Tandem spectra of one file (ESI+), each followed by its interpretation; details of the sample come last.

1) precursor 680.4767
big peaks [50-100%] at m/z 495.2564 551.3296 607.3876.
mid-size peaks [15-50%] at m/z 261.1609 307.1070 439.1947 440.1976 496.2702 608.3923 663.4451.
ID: Precursor loses NH3 to 663.4451. Ion formula probably C42H67NO4P+. A better scan would help confirm this. Retention 439 s.

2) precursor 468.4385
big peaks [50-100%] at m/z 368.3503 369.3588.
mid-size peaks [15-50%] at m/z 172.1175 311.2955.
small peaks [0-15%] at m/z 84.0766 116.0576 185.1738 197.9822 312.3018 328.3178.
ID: [M+H]+ of C29H57NO3; probably CCCCCCCCCCCCCCCCCC(=O)OCCN1C(C)(C)CC(O)CC1(C)C or a near isomer. Retention 467 s.
Candidates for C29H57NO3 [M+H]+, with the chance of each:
73% CCCCCCCCCCCCCCCCCC(=O)OCCN1C(C)(C)CC(O)CC1(C)C
27% none of these

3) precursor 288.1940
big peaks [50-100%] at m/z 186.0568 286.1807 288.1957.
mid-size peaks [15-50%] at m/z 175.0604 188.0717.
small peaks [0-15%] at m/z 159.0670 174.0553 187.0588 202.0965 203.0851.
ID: Ion formula probably C18H26NO2+. Retention 484 s.

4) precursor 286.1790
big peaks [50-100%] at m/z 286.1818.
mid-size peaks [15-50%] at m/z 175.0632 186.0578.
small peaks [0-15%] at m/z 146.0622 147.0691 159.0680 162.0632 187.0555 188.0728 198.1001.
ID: Ion C18H24NO2+, likely [M+H]+ of C18H23NO2; structure open. Retention 506 s.

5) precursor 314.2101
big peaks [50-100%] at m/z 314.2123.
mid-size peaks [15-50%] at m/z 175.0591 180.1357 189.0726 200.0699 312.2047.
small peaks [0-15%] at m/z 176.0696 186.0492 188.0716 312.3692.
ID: Ion formula probably C20H28NO2+. Retention 471 s.

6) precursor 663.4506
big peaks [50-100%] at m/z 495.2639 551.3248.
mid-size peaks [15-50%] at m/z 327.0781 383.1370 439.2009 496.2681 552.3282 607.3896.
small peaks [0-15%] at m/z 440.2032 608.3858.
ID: Precursor loses C4H8 to 607.3896. Likely Tris(2,4-di-tert-butylphenyl)phosphate, CC(C)(C)c1ccc(OP(=O)(Oc2ccc(C(C)(C)C)cc2C(C)(C)C)Oc2ccc(C(C)(C)C)cc2C(C)(C)C)c(C(C)(C)C)c1 (C42H63O4P, [M+H]+). Retention 434 s.
Candidates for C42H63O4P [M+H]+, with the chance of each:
83% Tris(2,4-di-tert-butylphenyl)phosphate, CC(C)(C)c1ccc(OP(=O)(Oc2ccc(C(C)(C)C)cc2C(C)(C)C)Oc2ccc(C(C)(C)C)cc2C(C)(C)C)c(C(C)(C)C)c1
17% none of these

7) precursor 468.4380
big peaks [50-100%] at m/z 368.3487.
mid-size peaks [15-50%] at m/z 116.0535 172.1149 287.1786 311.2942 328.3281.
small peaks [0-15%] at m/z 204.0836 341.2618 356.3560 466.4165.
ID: [M+H]+ of C29H57NO3; probably CCCCCCCCCCCCCCCCCC(=O)OCCN1C(C)(C)CC(O)CC1(C)C or a near isomer. Class: Fatty Acyls. A better scan would help confirm this. Retention 498 s.
Candidates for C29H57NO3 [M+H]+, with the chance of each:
71% CCCCCCCCCCCCCCCCCC(=O)OCCN1C(C)(C)CC(O)CC1(C)C
29% none of these

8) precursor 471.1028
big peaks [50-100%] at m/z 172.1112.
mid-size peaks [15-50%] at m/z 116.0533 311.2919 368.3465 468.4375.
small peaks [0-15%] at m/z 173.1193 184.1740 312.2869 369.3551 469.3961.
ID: Ion formula probably C26H16N4NaO4+. This ion alone may not settle the call. Much of the strong signal is not assigned to this ion. Retention 451 s.

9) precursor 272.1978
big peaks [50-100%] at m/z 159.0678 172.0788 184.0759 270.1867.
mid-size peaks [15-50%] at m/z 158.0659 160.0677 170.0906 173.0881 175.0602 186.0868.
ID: Likely magnesium adduct ion: MgC13H27N3Na+. A better scan would help confirm this. Retention 507 s.

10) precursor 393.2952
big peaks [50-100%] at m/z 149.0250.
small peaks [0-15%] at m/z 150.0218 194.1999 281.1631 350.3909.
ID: Ion formula probably C22H42NaO4+. A better scan would help confirm this. Much of the strong signal is not assigned to this ion. Retention 426 s.

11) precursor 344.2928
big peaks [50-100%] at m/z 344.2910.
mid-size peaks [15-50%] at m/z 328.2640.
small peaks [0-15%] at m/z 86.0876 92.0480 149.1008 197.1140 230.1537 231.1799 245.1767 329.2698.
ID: Ion formula probably C23H38NO+. A better scan would help confirm this. Retention 442 s.

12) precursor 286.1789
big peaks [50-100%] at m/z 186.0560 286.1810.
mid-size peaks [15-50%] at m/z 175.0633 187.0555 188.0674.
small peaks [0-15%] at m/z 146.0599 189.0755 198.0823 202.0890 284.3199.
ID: Ion formula probably C18H24NO2+. A better scan would help confirm this. Retention 455 s.
Candidates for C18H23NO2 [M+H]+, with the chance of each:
7% 1-hydroxy-2-[(E)-non-2-enyl]quinolin-4-one, CCCCCCC=CCc1cc(=O)c2ccccc2n1O
6% 1-hydroxy-2-(non-1-en-1-yl)quinolin-4-one, CCCCCCCC=Cc1cc(=O)c2ccccc2n1O
87% none of these

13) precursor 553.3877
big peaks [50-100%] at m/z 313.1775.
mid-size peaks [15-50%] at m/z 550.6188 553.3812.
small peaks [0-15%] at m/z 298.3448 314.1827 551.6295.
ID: Ion formula probably C30H58NaO5S+. Retention 463 s.
Candidates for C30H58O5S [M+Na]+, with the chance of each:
37% Didodecyl 3,3'-sulphinylbispropionate, CCCCCCCCCCCCOC(=O)CC[S+]([O-])CCC(=O)OCCCCCCCCCCCC
63% none of these

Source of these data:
Species: Pseudomonas aeruginosa
Mass spectrometer: microTOF LC
Extract: ethyl acetate/methanol
Strain: PA14
Genotype: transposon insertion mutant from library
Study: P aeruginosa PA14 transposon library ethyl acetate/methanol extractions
